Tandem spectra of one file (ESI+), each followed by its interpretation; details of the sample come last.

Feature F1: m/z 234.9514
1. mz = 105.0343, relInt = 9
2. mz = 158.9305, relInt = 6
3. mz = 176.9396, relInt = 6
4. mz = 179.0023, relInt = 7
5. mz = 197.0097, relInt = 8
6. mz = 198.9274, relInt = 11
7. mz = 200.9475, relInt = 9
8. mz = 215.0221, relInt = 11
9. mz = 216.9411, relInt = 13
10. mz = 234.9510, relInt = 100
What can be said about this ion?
Reads as inorganic or metal-containing ion. This scan alone may not settle the call. RT = 2.2 min

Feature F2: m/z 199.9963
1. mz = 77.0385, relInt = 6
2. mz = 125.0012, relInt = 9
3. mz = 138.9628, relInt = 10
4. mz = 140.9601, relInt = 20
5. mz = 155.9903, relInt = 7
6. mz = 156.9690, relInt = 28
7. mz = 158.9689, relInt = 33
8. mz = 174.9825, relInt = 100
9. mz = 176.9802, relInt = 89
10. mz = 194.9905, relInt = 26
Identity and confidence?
Reads as inorganic or metal-containing ion. RT = 3.3 min

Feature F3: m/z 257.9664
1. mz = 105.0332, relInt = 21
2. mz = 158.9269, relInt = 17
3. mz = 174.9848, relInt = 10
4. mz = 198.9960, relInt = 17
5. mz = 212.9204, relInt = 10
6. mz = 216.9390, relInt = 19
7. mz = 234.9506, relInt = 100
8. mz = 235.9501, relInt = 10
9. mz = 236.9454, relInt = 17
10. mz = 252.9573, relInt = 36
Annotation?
Reads as inorganic or metal-containing ion. RT = 2.3 min

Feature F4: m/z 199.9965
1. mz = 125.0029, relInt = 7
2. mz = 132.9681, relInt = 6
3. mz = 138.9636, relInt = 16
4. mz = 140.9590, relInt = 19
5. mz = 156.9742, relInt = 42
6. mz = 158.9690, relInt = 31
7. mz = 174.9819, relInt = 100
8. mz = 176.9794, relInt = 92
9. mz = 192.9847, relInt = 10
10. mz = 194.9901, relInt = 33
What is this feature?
Reads as inorganic or metal-containing ion. RT = 3.9 min

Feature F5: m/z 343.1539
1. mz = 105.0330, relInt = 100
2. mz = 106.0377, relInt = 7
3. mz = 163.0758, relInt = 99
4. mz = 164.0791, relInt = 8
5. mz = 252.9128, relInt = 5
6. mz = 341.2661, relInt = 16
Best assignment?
Likely Di(propylene glycol) dibenzoate, CC(COCC(C)OC(=O)c1ccccc1)OC(=O)c1ccccc1 or a close isomer (C20H22O5, [M+H]+). Likely class: Benzene and substituted derivatives. RT = 4.6 min.
Chance of each structure for C20H22O5 [M+H]+: Di(propylene glycol) dibenzoate, CC(COCC(C)OC(=O)c1ccccc1)OC(=O)c1ccccc1 0.41 | 2-(2-benzoyloxypropoxy)propyl benzoate, CC(COC(=O)c1ccccc1)OCC(C)OC(=O)c1ccccc1 0.11 | 3-(3-benzoyloxypropoxy)propyl benzoate, O=C(OCCCOCCCOC(=O)c1ccccc1)c1ccccc1 0.10 | 2-(1-benzoyloxypropan-2-yloxy)propyl benzoate, CC(COC(=O)c1ccccc1)OC(C)COC(=O)c1ccccc1 0.09 | something else 0.29
Assigned peaks: 163.0758 C10H11O2+ | 105.0330 C7H5O+

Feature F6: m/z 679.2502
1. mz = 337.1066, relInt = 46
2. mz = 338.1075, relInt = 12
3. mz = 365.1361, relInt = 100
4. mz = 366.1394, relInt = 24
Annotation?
Ranked ion formulas (unconfirmed): C29H43O18+ 0.08. RT = 5.7 min

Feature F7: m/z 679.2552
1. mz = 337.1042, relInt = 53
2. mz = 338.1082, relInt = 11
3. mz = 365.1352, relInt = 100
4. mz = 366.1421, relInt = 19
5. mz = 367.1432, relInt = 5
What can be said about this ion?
Ranked ion formulas (unconfirmed): C40H39O10+ 0.14. RT = 5.0 min

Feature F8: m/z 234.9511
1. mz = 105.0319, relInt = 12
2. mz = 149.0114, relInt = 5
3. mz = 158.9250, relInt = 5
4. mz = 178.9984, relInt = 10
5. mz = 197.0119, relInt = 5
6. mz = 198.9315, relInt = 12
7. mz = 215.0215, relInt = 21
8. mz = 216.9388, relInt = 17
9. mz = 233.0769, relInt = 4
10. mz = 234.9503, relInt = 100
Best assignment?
Probably not a sample metabolite as such: iron adduct ion, FeC9H7O2S+. RT = 2.8 min

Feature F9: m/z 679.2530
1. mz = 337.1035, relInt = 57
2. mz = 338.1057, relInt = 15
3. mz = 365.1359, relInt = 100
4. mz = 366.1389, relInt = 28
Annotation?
Ranked ion formulas (unconfirmed): C40H39O10+ 0.14. RT = 4.5 min

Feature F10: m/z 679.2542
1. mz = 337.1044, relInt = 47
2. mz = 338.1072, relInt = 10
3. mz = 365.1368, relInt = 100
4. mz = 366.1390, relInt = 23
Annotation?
Ranked ion formulas (unconfirmed): C40H39O10+ 0.10. RT = 7.4 min

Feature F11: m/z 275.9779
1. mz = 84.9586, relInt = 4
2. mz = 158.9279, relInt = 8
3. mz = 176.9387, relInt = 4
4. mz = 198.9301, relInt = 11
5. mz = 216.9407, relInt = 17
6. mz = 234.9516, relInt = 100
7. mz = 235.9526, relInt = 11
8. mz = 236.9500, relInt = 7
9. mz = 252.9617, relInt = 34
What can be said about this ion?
Reads as inorganic or metal-containing ion. RT = 2.4 min

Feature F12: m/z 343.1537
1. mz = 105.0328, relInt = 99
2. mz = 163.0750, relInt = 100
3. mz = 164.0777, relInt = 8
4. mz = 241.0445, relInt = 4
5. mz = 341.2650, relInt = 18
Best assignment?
Likely Di(propylene glycol) dibenzoate, CC(COCC(C)OC(=O)c1ccccc1)OC(=O)c1ccccc1 or a close isomer (C20H22O5, [M+H]+). Likely class: Benzene and substituted derivatives. RT = 5.1 min.
Chance of each structure for C20H22O5 [M+H]+: Di(propylene glycol) dibenzoate, CC(COCC(C)OC(=O)c1ccccc1)OC(=O)c1ccccc1 0.41 | 2-(2-benzoyloxypropoxy)propyl benzoate, CC(COC(=O)c1ccccc1)OCC(C)OC(=O)c1ccccc1 0.11 | 3-(3-benzoyloxypropoxy)propyl benzoate, O=C(OCCCOCCCOC(=O)c1ccccc1)c1ccccc1 0.10 | 2-(1-benzoyloxypropan-2-yloxy)propyl benzoate, CC(COC(=O)c1ccccc1)OC(C)COC(=O)c1ccccc1 0.09 | something else 0.29
Assigned peaks: 163.0750 C10H11O2+ | 105.0328 C7H5O+

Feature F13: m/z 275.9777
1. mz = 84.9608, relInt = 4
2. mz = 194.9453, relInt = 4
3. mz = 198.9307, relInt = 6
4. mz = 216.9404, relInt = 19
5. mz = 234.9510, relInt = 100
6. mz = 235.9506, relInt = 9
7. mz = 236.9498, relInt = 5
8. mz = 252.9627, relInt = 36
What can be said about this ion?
Reads as inorganic or metal-containing ion. RT = 4.5 min

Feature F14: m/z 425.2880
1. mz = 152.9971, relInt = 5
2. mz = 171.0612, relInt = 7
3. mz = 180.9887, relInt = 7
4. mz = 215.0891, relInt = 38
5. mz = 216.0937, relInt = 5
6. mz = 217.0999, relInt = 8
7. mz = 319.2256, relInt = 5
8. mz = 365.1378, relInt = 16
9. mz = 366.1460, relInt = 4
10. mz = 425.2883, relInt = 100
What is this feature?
C22H42NaO6+; most likely C22H42O6 as [M+Na]+. No structure assigned. This scan alone may not settle the call. RT = 5.8 min.
Assigned peaks: 425.2883 C22H42NaO6+ precursor | 171.0612 C6H12NaO4+

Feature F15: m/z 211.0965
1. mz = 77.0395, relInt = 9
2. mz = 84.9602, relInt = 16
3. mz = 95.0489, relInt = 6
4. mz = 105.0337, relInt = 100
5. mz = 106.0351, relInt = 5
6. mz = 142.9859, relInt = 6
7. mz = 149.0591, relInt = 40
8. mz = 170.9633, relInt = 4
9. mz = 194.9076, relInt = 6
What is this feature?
Tentatively 2-(2-Hydroxyethoxy)ethyl benzoate, O=C(OCCOCCO)c1ccccc1 or a related isomer (C11H14O4, [M+H]+). Likely class: Benzene and substituted derivatives. RT = 5.5 min.
Chance of each structure for C11H14O4 [M+H]+: 2-(2-Hydroxyethoxy)ethyl benzoate, O=C(OCCOCCO)c1ccccc1 0.46 | something else 0.54
Assigned peaks: 149.0591 C9H9O2+ | 105.0337 C7H5O+ | 95.0489 C6H7O+ | 77.0395 C6H5+

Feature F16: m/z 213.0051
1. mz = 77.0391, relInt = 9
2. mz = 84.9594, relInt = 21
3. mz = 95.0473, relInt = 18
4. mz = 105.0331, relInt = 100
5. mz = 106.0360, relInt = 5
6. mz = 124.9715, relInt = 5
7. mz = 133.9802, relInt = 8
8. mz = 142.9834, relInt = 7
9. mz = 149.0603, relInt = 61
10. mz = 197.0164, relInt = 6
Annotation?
Ranked ion formulas (unconfirmed): C9H9O2S2+ 0.17. RT = 3.9 min

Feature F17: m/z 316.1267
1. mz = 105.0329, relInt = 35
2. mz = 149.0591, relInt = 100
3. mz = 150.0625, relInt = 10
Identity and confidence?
[M+H]+ of C18H18O5; best candidate, uncertain: Diethylene glycol dibenzoate, O=C(OCCOCCOC(=O)c1ccccc1)c1ccccc1. The selected precursor is its M+1 isotope peak. RT = 3.9 min

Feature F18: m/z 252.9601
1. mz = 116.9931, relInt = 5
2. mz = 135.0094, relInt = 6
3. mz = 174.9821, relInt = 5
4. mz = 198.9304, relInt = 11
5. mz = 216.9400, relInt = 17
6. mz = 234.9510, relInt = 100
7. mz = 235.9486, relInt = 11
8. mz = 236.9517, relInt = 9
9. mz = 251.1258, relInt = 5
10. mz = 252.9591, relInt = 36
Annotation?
Reads as inorganic or metal-containing ion. RT = 2.8 min

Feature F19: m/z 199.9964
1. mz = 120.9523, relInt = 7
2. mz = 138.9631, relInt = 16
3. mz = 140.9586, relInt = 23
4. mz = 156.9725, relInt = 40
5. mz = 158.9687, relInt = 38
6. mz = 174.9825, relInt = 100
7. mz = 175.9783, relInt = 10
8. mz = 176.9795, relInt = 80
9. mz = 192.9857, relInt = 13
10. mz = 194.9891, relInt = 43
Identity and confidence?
Reads as inorganic or metal-containing ion. RT = 2.7 min

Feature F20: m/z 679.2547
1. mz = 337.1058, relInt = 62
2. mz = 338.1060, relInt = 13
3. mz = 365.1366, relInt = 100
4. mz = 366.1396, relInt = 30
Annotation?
Ranked ion formulas (unconfirmed): C40H39O10+ 0.16. RT = 6.0 min

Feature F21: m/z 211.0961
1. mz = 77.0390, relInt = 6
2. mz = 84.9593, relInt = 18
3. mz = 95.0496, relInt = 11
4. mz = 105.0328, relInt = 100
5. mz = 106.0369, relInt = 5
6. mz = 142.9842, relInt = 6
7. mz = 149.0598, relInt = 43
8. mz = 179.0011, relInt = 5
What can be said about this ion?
Tentatively 2-(2-Hydroxyethoxy)ethyl benzoate, O=C(OCCOCCO)c1ccccc1 or a related isomer (C11H14O4, [M+H]+). Likely class: Benzene and substituted derivatives. RT = 4.1 min.
Chance of each structure for C11H14O4 [M+H]+: 2-(2-Hydroxyethoxy)ethyl benzoate, O=C(OCCOCCO)c1ccccc1 0.43 | something else 0.57
Assigned peaks: 149.0598 C9H9O2+ | 105.0328 C7H5O+ | 95.0496 C6H7O+ | 77.0390 C6H5+

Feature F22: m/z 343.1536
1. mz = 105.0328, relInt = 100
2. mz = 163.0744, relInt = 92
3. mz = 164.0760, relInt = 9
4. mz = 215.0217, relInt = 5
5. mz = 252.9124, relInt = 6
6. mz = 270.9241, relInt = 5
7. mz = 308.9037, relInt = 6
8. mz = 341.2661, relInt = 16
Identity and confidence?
Likely Di(propylene glycol) dibenzoate, CC(COCC(C)OC(=O)c1ccccc1)OC(=O)c1ccccc1 or a close isomer (C20H22O5, [M+H]+). Likely class: Benzene and substituted derivatives. RT = 3.0 min.
Chance of each structure for C20H22O5 [M+H]+: Di(propylene glycol) dibenzoate, CC(COCC(C)OC(=O)c1ccccc1)OC(=O)c1ccccc1 0.41 | 2-(2-benzoyloxypropoxy)propyl benzoate, CC(COC(=O)c1ccccc1)OCC(C)OC(=O)c1ccccc1 0.11 | 3-(3-benzoyloxypropoxy)propyl benzoate, O=C(OCCCOCCCOC(=O)c1ccccc1)c1ccccc1 0.10 | 2-(1-benzoyloxypropan-2-yloxy)propyl benzoate, CC(COC(=O)c1ccccc1)OC(C)COC(=O)c1ccccc1 0.09 | something else 0.29
Assigned peaks: 163.0744 C10H11O2+ | 105.0328 C7H5O+

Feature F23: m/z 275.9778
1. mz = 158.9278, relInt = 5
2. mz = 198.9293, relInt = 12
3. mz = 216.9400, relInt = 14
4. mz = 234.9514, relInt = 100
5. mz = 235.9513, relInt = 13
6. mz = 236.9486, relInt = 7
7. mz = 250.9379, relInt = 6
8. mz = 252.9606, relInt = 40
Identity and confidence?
Reads as inorganic or metal-containing ion. RT = 3.5 min

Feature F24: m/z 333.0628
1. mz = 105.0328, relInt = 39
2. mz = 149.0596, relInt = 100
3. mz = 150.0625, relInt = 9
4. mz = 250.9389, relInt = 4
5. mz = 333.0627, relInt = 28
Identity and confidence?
Reads as inorganic or metal-containing ion. This scan alone may not settle the call. RT = 3.8 min

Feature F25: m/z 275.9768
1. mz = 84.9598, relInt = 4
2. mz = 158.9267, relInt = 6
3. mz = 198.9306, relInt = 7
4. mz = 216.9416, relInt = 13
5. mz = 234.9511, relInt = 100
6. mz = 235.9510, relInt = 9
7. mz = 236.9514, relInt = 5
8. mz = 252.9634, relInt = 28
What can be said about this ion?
Reads as inorganic or metal-containing ion. RT = 2.9 min

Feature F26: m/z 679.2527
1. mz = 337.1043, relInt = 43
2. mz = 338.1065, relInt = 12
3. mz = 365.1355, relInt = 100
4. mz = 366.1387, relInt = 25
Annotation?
Ranked ion formulas (unconfirmed): C40H39O10+ 0.20. RT = 3.3 min

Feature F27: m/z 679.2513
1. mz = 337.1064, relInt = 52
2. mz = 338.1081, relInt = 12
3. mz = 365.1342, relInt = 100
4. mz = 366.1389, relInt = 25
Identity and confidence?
Ranked ion formulas (unconfirmed): C40H39O10+ 0.14. RT = 5.8 min

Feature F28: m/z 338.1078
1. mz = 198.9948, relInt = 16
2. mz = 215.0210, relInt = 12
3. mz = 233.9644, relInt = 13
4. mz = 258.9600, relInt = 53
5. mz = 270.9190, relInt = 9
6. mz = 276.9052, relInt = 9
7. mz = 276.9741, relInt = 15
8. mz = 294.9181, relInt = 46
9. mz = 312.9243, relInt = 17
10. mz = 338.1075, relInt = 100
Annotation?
Ion formula probably C18H18NaO5+. The selected precursor is its M+1 isotope peak. RT = 3.7 min

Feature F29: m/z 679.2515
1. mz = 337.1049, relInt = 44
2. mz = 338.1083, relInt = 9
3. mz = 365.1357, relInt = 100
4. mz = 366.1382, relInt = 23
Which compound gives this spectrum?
Ranked ion formulas (unconfirmed): C40H39O10+ 0.13. RT = 2.8 min

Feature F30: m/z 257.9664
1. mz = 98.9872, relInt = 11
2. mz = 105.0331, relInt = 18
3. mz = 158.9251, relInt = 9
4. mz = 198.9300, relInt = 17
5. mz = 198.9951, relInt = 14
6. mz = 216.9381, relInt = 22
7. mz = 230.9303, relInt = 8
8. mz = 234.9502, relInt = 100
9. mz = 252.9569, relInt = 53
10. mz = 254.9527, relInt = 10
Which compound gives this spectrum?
Reads as inorganic or metal-containing ion. RT = 2.8 min

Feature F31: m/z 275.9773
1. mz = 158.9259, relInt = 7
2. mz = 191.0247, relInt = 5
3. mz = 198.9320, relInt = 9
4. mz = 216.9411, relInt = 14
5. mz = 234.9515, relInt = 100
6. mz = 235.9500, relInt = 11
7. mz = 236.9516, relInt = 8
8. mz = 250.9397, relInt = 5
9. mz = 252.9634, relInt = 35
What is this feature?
Reads as inorganic or metal-containing ion. RT = 4.0 min

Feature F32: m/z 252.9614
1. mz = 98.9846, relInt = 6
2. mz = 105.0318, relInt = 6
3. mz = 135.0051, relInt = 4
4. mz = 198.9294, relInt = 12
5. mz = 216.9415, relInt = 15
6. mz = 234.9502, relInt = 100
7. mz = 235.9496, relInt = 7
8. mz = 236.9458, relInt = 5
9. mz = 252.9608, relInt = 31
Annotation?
Reads as inorganic or metal-containing ion. RT = 2.7 min

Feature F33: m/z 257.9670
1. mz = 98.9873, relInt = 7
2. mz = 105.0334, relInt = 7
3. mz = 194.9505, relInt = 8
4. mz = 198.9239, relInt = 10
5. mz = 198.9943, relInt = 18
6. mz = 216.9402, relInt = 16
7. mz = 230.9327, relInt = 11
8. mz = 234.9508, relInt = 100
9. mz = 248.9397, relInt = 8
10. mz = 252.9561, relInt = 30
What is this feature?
Reads as inorganic or metal-containing ion. RT = 3.4 min

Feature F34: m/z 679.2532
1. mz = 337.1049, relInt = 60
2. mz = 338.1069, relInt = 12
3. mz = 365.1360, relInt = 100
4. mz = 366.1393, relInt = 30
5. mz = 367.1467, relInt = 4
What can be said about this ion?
Ranked ion formulas (unconfirmed): C40H39O10+ 0.14. RT = 3.9 min

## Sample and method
Instrument: impact
Run details: run type: blank; method: C18 RP-UHPLC, positive mode, Bruker Maxis Impact
Title: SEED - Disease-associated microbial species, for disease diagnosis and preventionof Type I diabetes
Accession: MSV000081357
